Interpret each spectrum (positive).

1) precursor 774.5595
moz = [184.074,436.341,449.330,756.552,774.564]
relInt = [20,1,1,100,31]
assignment = ["C5H15NO4P+","","","C42H79NO8P+ loss of H2O","C42H81NO9P+ precursor"]
Annotation: Ion formula probably C42H81NO9P+. Retention time: 253 s.

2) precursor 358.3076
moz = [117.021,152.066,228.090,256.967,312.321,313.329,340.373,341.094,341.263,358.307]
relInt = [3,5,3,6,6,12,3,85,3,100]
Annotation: Ion formula probably C22H41NNaO+. Another ion of the same compound would help confirm this. Retention time: 246 s.

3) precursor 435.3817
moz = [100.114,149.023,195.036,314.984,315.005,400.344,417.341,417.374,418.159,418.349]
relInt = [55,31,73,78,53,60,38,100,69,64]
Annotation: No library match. No confident formula. Losses from the precursor: H2O to 417.374, H2O + NH3 to 400.344. Retention time: 241 s.

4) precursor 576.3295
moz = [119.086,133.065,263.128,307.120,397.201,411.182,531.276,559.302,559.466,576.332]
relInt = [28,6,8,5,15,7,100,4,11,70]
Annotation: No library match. Ranked ion formulas (unconfirmed): C35H46NO6+ 0.37. Losses from the precursor: C2H7N to 531.276. By mass alone: 119.086 C9H11+. Retention time: 219 s.

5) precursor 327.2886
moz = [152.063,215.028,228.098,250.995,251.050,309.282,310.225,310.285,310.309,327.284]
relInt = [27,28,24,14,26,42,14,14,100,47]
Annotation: Ion formula probably C20H39O3+. Retention time: 230 s.

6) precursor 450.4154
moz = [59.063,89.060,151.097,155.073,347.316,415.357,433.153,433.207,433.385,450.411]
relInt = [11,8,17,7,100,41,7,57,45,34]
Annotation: Ion C25H56NO5+, likely [M+NH4]+ of C25H52O5; structure open. Retention time: 235 s.

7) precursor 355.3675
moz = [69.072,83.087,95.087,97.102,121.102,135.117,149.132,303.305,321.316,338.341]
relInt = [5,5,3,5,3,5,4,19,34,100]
assignment = ["","","","C7H13+","","C10H15+","C11H17+","","","C22H44NO+ loss of NH3"]
Annotation: Ion formula probably C22H47N2O+. Retention time: 277 s.

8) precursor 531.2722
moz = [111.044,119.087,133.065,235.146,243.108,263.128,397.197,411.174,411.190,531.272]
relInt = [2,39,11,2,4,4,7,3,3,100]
assignment = ["C6H7O2+","C9H11+","C9H9O+","","","C15H19O4+","C31H25+","","","C33H39O6+ precursor"]
Annotation: Ion formula probably C33H39O6+. Another ion of the same compound would help confirm this. Retention time: 218 s.

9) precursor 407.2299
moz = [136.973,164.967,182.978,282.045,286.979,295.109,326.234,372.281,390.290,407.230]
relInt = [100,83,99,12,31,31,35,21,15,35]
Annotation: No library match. No confident formula. Retention time: 244 s.

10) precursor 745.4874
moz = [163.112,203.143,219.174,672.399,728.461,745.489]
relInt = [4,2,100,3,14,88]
assignment = ["C11H15O+","","C15H23O+","","C44H62N3O6+ loss of NH3","C44H65N4O6+ precursor"]
Annotation: Tentatively CC(C)(C)c1cc(Cn2c(=O)n(Cc3cc(C(C)(C)C)c(O)c(C(C)(C)C)c3)c(=O)n(Cc3cc(C(C)(C)C)c(O)c(C(C)(C)C)c3)c2=O)ccc1O (C44H61N3O6, [M+NH4]+). Class: Benzene and substituted derivatives. Retention time: 260 s.
Chance of each structure for C44H61N3O6 [M+NH4]+: 0.67 CC(C)(C)c1cc(Cn2c(=O)n(Cc3cc(C(C)(C)C)c(O)c(C(C)(C)C)c3)c(=O)n(Cc3cc(C(C)(C)C)c(O)c(C(C)(C)C)c3)c2=O)ccc1O | 0.33 something else

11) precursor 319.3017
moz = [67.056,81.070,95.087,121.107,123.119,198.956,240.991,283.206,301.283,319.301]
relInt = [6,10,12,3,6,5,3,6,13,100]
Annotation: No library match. No confident formula. By mass alone: 81.070 C6H9+. Retention time: 235 s.

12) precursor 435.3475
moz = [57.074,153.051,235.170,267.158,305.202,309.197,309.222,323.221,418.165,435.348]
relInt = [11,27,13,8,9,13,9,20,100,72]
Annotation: Ion formula probably C27H47O4+. A better scan would help confirm this. Retention time: 278 s.

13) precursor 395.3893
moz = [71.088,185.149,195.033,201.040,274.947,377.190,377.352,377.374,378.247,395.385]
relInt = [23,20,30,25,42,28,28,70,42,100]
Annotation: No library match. No confident formula. Retention time: 228 s.

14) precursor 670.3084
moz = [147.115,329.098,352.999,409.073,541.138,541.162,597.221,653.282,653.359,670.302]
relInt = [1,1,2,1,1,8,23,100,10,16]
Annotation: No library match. Ranked ion formulas (unconfirmed): C25H52NO19+ 0.22; C38H44N3O8+ 0.16; C36H45N3NaO8+ 0.10. Losses from the precursor: NH3 to 653.282. Retention time: 229 s.

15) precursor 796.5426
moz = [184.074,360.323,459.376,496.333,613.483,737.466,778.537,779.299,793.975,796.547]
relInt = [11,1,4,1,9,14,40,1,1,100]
assignment = ["","","","","","","C42H78NNaO8P+ loss of H2O","","","C42H80NNaO9P+ precursor"]
Annotation: A weak lead: PC 34:2;O, C42H80NO9P, [M+Na]+. Another ion of the same compound would help confirm this. Retention time: 274 s.

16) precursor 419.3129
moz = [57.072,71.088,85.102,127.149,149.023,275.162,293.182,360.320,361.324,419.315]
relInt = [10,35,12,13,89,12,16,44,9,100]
assignment = ["","","C6H13+","C9H19+","C8H5O3+","C17H23O3+","","","","C26H43O4+ precursor"]
Annotation: [M+H]+ of C26H42O4; a weak lead is Diisononyl phthalate, CC(C)CCCCCCOC(=O)c1ccccc1C(=O)OCCCCCCC(C)C or something close to it. Class: Benzene and substituted derivatives. A better scan would help confirm this. Retention time: 275 s.
Chance of each structure for C26H42O4 [M+H]+: 0.50 Diisononyl phthalate, CC(C)CCCCCCOC(=O)c1ccccc1C(=O)OCCCCCCC(C)C | 0.08 Bis(3,5,5-trimethylhexyl) phthalate, CC(CCOC(=O)c1ccccc1C(=O)OCCC(C)CC(C)(C)C)CC(C)(C)C | 0.05 Dinonyl phthalate, CCCCCCCCCOC(=O)c1ccccc1C(=O)OCCCCCCCCC | 0.37 something else

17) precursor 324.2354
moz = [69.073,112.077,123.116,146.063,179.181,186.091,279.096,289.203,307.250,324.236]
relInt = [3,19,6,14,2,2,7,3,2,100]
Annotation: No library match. No confident formula. By mass alone: 123.116 C9H15+. Retention time: 218 s.

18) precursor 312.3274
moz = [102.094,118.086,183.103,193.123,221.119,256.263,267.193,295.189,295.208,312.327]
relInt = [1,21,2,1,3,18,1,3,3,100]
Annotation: Ion formula probably C20H42NO+. A better scan would help confirm this. Retention time: 230 s.

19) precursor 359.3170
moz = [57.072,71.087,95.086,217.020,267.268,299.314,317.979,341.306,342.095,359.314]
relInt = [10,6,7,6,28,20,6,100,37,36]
assignment = ["","","C7H11+","","C18H35O+ loss of C3H8O3","","","C21H41O3+ loss of H2O","","C21H43O4+ precursor"]
Annotation: Ion formula probably C21H43O4+. A better scan would help confirm this. Retention time: 228 s.

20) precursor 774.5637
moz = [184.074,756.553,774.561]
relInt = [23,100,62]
assignment = ["C5H15NO4P+","C42H79NO8P+ loss of H2O","C42H81NO9P+ precursor"]
Annotation: Probably PC 34:2;O, C42H80NO9P, as [M+H]+. Retention time: 273 s.

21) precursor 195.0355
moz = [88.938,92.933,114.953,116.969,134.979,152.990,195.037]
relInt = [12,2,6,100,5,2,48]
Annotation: Likely inorganic or metal-containing ion. Retention time: 272 s.

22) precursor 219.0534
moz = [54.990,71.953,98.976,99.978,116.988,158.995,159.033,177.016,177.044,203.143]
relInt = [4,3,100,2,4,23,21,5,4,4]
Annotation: Likely metal adduct ion. Retention time: 270 s.

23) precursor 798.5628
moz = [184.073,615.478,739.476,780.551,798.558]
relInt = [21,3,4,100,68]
assignment = ["C5H15NO4P+","","","C44H79NO8P+ loss of H2O","C44H81NO9P+ precursor"]
Annotation: Ion C44H81NO9P+, likely [M+H]+ of C44H80NO9P; structure open. Class: Glycerophospholipids. Retention time: 271 s.

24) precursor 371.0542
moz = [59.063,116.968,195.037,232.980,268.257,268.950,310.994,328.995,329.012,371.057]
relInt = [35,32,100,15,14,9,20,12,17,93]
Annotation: Likely siloxane background ion. A better scan would help confirm this. Retention time: 270 s.

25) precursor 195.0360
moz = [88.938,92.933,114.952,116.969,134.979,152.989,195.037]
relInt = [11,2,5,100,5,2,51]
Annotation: Likely inorganic or metal-containing ion. Retention time: 223 s.

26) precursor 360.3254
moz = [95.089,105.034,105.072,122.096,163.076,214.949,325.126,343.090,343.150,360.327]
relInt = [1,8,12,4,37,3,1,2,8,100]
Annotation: The ion is C24H42NO+. Retention time: 240 s.

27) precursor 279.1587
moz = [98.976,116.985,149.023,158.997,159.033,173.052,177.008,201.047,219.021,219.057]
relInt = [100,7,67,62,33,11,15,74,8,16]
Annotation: Reads as calcium adduct ion (CaC10H27N2O4+). Retention time: 246 s.

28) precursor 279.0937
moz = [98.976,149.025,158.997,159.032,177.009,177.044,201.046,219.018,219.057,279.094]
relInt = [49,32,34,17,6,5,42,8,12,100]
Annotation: The ion is C18H16OP+. Much of the strong signal is not assigned to this ion. Retention time: 230 s.

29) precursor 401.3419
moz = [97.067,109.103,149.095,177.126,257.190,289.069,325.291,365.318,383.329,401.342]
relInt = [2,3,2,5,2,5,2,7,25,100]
assignment = ["","","","C12H17O+","C18H25O+","","C24H37+ loss of C3H8O2","C27H41+ loss of 2 H2O","C27H43O+ loss of H2O","C27H45O2+ precursor"]
Annotation: Tentatively 7alpha-Hydroxy-4-cholesten-3-one, CC(C)CCCC(C)C1CCC2C3C(O)C=C4CC(=O)CCC4(C)C3CCC12C (C27H44O2, [M+H]+). Class: Steroids and steroid derivatives. Retention time: 231 s.
Chance of each structure for C27H44O2 [M+H]+: 0.53 7alpha-Hydroxy-4-cholesten-3-one, CC(C)CCCC(C)C1CCC2C3C(O)C=C4CC(=O)CCC4(C)C3CCC12C | 0.07 alfacalcidol, C=C1C(=CC=C2CCCC3(C)C2CCC3C(C)CCCC(C)C)CC(O)CC1O | 0.07 CC(C)CCCC(C)C1CCC2C3CC(O)C4=CC(=O)CCC4(C)C3CCC12C | 0.05 CC(C)CCCC(C)C1CCC2C3C4OC4C4=CC(O)CCC4(C)C3CCC12C | 0.05 CC(C)CCCC(C)C1CCC2C3CCC4=CC(=O)CC(O)C4(C)C3CCC12C | 0.23 something else

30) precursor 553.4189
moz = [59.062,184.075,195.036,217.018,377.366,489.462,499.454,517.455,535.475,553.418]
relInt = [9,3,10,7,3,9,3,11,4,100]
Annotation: Ion formula probably C31H57N2O6+. Another ion of the same compound would help confirm this. Retention time: 237 s.

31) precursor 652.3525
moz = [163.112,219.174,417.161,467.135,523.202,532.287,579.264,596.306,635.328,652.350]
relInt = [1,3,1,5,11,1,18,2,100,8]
assignment = ["","","","C22H29O7P2+","C26H37O7P2+","","C30H45O7P2+ loss of C4H11N","","C34H53O7P2+ loss of NH3","C34H56NO7P2+ precursor"]
Annotation: Ion formula probably C34H56NO7P2+. Retention time: 232 s.

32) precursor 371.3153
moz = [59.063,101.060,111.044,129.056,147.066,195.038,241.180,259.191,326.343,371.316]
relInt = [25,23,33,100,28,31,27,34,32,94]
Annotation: The ion is C22H43O4+. A better scan would help confirm this. Retention time: 257 s.

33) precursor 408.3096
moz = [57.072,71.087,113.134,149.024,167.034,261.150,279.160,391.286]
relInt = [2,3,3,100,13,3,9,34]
assignment = ["","","","C8H5O3+","C8H7O4+","","C16H23O4+","C24H39O4+ loss of NH3"]
Annotation: Ion C24H42NO4+, likely [M+NH4]+ of C24H38O4; structure open. Class: Benzene and substituted derivatives. Retention time: 252 s.
Chance of each structure for C24H38O4 [M+NH4]+: 0.30 Bis(2-ethylhexyl) terephthalate, CCCCC(CC)COC(=O)c1ccc(C(=O)OCC(CC)CCCC)cc1 | 0.09 bis(2-ethylhexyl) benzene-1,3-dicarboxylate, CCCCC(CC)COC(=O)c1cccc(C(=O)OCC(CC)CCCC)c1 | 0.06 dioctyl benzene-1,4-dicarboxylate, CCCCCCCCOC(=O)c1ccc(C(=O)OCCCCCCCC)cc1 | 0.04 bis(6-methylheptyl) benzene-1,3-dicarboxylate, CC(C)CCCCCOC(=O)c1cccc(C(=O)OCCCCCC(C)C)c1 | 0.04 dioctyl benzene-1,3-dicarboxylate, CCCCCCCCOC(=O)c1cccc(C(=O)OCCCCCCCC)c1 | 0.47 something else

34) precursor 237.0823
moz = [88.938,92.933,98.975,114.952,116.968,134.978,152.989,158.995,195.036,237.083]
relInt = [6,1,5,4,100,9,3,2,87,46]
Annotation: Reads as calcium adduct ion (CaC8H21O3S+). Retention time: 270 s.

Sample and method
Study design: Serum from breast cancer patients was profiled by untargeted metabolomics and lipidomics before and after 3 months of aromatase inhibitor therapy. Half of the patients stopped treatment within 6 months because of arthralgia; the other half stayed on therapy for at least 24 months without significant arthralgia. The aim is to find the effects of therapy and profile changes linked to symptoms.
Run type: pooled QC
Method: positive mode
Data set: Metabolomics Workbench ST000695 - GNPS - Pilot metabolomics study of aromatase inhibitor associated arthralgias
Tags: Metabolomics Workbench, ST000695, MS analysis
